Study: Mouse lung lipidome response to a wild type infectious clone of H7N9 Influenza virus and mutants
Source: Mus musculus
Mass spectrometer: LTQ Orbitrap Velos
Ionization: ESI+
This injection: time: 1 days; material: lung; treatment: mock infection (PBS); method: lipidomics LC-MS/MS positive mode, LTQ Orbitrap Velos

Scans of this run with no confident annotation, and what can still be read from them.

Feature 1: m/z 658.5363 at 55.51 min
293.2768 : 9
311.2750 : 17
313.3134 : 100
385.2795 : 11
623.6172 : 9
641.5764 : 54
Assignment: Composition C41H72NO5+; not identified further. This scan alone may not settle the call. Some main peaks are unassigned, so the spectrum may be mixed.

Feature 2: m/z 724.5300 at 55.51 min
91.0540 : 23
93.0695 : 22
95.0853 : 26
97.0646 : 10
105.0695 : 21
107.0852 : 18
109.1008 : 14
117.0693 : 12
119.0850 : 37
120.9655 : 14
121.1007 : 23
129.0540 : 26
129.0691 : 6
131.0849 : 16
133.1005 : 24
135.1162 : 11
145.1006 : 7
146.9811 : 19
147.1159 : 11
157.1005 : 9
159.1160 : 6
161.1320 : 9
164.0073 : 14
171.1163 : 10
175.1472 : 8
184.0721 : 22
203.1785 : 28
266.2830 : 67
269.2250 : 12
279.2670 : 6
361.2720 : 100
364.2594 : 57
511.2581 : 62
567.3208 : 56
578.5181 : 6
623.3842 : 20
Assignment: By mass alone: 171.1163 C13H15+, 161.1320 C12H17+, 159.1160 C12H15+, 157.1005 C12H13+, 147.1159 C11H15+, 145.1006 C11H13+, 135.1162 C10H15+, 133.1005 C10H13+, 131.0849 C10H11+, 129.0691 C10H9+, 121.1007 C9H13+, 119.0850 C9H11+, 117.0693 C9H9+, 109.1008 C8H13+, 107.0852 C8H11+, 105.0695 C8H9+, 97.0646 C6H9O+, 95.0853 C7H11+, 93.0695 C7H9+, 91.0540 C7H7+.

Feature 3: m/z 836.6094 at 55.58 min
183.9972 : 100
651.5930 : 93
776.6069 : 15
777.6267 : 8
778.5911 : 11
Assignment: Best ion formula, uncertain: C48H87NO8P+. This scan alone may not settle the call.

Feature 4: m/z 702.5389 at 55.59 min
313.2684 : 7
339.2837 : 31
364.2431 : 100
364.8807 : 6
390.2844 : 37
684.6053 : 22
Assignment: Best ion formula, uncertain: C39H77NO7P+.

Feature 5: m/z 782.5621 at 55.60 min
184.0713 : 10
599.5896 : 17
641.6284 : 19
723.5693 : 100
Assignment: Composition C42H82NNaO8P+; not identified further. This scan alone may not settle the call.

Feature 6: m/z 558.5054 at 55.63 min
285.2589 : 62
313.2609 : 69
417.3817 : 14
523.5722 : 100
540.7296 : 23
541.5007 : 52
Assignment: Best ion formula, uncertain: C33H68NO5+. This scan alone may not settle the call. Some main peaks are unassigned, so the spectrum may be mixed.

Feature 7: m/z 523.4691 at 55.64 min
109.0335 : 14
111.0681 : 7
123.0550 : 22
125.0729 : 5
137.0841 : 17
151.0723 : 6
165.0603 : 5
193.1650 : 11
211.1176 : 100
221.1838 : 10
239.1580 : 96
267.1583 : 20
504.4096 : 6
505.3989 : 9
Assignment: Composition C33H63O4+; not identified further. This scan alone may not settle the call.

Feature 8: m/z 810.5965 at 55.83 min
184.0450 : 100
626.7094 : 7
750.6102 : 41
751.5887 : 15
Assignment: Best ion formula, uncertain: C46H85NO8P+. This scan alone may not settle the call.

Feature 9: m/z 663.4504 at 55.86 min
439.2022 : 16 <C26H32O4P+>
495.2642 : 100 <C30H40O4P+>
496.2675 : 21
551.3266 : 64 <C34H48O4P+>
552.3306 : 16
607.3896 : 16 <C38H56O4P+ (loss of C4H8)>
608.3928 : 5
Assignment: Likely Tris(2,4-di-tert-butylphenyl)phosphate, CC(C)(C)c1ccc(OP(=O)(Oc2ccc(C(C)(C)C)cc2C(C)(C)C)Oc2ccc(C(C)(C)C)cc2C(C)(C)C)c(C(C)(C)C)c1 (C42H63O4P, [M+H]+). Likely class: Organic phosphoric acids and derivatives.
Chance of each structure for C42H63O4P [M+H]+: Tris(2,4-di-tert-butylphenyl)phosphate, CC(C)(C)c1ccc(OP(=O)(Oc2ccc(C(C)(C)C)cc2C(C)(C)C)Oc2ccc(C(C)(C)C)cc2C(C)(C)C)c(C(C)(C)C)c1, p=84%; other, p=16%

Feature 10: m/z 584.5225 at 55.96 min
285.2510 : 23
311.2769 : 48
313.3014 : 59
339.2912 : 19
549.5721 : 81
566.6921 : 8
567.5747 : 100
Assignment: Best ion formula, uncertain: C35H70NO5+. Some main peaks are unassigned, so the spectrum may be mixed.

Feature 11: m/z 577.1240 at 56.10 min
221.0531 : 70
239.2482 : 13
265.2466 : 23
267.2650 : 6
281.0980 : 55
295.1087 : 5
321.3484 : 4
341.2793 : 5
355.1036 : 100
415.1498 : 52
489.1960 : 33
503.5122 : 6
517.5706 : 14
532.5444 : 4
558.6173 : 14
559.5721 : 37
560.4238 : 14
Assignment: Likely siloxane background ion. This scan alone may not settle the call.

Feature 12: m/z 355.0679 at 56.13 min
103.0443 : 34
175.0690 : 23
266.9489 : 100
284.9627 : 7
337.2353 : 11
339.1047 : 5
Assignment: Likely siloxane background ion. This scan alone may not settle the call.

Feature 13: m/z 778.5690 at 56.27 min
361.2813 : 6
364.2661 : 11
386.3539 : 5
387.3260 : 41 <C26H43O2+>
389.3822 : 36
390.2888 : 90
391.0110 : 5
392.3079 : 100
393.2650 : 16 <C26H35NO2+•>
394.2703 : 6
415.3589 : 6
418.2919 : 28 <C25H40NO4+>
637.5878 : 67 <C44H77O2+>
760.6156 : 35
Assignment: Best ion formula, uncertain: C45H81NO7P+. This scan alone may not settle the call.

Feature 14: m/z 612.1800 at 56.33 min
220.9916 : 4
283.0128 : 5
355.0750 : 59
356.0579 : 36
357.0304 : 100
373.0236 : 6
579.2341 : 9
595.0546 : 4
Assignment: Likely siloxane background ion.

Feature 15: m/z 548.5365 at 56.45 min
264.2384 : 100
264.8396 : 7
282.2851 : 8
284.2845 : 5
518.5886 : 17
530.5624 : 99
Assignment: Composition C36H70NO2+; not identified further. This scan alone may not settle the call. Some main peaks are unassigned, so the spectrum may be mixed.

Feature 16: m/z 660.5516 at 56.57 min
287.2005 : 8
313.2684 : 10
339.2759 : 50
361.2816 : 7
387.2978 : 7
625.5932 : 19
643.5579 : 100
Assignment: Best ion formula, uncertain: C41H74NO5+. This scan alone may not settle the call.
